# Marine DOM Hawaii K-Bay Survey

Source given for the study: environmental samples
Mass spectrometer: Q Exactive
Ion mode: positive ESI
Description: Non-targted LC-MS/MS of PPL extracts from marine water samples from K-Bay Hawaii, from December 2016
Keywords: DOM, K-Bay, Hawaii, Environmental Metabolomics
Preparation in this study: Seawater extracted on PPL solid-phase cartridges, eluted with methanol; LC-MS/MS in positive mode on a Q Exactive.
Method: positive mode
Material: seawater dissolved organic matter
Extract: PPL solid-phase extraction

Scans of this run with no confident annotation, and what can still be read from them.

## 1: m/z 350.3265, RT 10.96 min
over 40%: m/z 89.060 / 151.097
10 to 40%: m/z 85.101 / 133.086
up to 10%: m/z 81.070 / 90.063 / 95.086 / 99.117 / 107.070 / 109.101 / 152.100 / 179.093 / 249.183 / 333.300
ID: By mass alone: 89.060 C4H9O2+, 85.101 C6H13+. Formula: undetermined. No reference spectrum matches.

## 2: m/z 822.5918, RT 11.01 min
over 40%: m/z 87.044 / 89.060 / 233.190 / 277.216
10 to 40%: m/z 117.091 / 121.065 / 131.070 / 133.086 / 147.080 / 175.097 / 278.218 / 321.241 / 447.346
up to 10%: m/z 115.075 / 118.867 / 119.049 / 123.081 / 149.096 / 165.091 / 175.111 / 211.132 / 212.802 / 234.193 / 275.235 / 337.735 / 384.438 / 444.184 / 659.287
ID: By mass alone: 123.081 C8H11O+, 89.060 C4H9O2+, 87.044 C4H7O2+. Formula: undetermined. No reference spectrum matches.

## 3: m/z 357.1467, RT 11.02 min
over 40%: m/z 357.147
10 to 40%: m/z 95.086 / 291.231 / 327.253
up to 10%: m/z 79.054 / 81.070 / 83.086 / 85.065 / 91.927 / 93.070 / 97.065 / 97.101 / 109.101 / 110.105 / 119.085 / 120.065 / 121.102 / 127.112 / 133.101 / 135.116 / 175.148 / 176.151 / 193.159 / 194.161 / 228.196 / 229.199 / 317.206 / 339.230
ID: By mass alone: 135.116 C10H15+, 133.101 C10H13+, 121.102 C9H13+, 120.065 C4H10NO3+, 119.085 C9H11+, 109.101 C8H13+, 97.101 C7H13+, 95.086 C7H11+, 93.070 C7H9+, 83.086 C6H11+, 81.070 C6H9+, 79.054 C6H7+. Formula: undetermined. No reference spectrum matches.
